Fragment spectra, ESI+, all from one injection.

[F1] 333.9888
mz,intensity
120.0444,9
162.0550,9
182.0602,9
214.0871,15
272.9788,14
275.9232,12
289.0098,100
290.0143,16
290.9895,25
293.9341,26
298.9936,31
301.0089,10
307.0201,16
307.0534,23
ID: Candidate ion formulas, none certain: C15H13BrNOS+ 0.13. Retention time: 828 s.

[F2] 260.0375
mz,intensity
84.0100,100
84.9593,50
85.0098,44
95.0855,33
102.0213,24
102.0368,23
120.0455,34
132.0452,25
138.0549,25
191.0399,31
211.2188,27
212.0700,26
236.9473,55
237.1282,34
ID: Not annotated. Retention time: 846 s.

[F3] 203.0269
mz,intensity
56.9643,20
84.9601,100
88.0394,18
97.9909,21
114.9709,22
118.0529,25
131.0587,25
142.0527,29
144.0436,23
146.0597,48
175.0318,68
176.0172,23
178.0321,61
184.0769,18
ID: Ion formula C10H7N2OS+; adduct and structure open. This ion alone may not settle the call. Much of the strong signal is not assigned to this ion. Retention time: 851 s.

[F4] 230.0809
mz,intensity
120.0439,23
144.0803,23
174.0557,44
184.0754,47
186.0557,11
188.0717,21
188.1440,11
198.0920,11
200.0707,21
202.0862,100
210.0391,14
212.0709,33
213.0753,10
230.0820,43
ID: Precursor loses H2O to 212.0709, CO to 202.0862, CH2O2 to 184.0754, C3H2O3 to 144.0803. Candidate ion formulas, none certain: C13H12NO3+ 0.97. The first would be C13H11NO3 as [M+H]+. Assuming C13H12NO3+: fragment formulas: 212.0709 C13H10NO2+, 202.0862 C12H12NO2+, 200.0707 C12H10NO2+, 188.0717 C11H10NO2+, 186.0557 C11H8NO2+, 184.0754 C12H10NO+, 174.0557 C10H8NO2+, 144.0803 C10H10N+, 120.0439 C7H6NO+. Retention time: 817 s.

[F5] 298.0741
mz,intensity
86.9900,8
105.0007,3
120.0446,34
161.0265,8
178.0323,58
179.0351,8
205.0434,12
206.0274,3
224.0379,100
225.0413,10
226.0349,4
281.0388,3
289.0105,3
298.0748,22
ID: Candidate ion formulas, none certain: C13H16NO5S+ 0.50. The first would be C13H15NO5S as [M+H]+. Assuming C13H16NO5S+: assigned ions: 224.0379 C10H10NO3S+, 178.0323 C9H8NOS+, 161.0265 C6H9O3S+, 120.0446 C7H6NO+, 86.9900 C3H3OS+. Retention time: 812 s.

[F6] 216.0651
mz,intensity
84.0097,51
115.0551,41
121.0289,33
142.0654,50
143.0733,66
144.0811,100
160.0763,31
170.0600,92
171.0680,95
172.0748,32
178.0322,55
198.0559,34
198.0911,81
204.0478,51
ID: C12H10NO3+; most likely C12H9NO3 as [M+H]+. No structure assigned. Retention time: 798 s.
Peaks: 198.0559: C12H8NO2+ | 171.0680: C11H9NO+• | 170.0600: C11H8NO+ | 160.0763: C10H10NO+ | 144.0811: C10H10N+ | 143.0733: C10H9N+• | 142.0654: C10H8N+ | 121.0289: C7H5O2+ | 115.0551: C9H7+

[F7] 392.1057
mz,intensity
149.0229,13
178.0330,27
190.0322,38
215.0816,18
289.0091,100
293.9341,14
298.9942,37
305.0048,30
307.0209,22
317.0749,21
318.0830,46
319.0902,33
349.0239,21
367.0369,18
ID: Precursor loses C2H5NO2 to 317.0749. Retention time: 840 s.

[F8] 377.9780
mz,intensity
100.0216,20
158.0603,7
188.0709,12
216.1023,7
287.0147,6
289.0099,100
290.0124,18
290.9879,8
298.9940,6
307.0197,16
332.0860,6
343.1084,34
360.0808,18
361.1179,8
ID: Probably not a sample metabolite as such: iron adduct ion, FeC12H15O8Cl+. Retention time: 815 s.

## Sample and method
Species: Pseudomonas aeruginosa
Instrument: maXis
Preparation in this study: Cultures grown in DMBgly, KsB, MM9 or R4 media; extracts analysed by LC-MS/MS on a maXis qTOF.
This injection: strain: TUEPA; medium: DMBgly
Title: Dataset Creation from GNPS Molcular Networking - Pseudomonas, streptomycetes, and Nocardia spp.
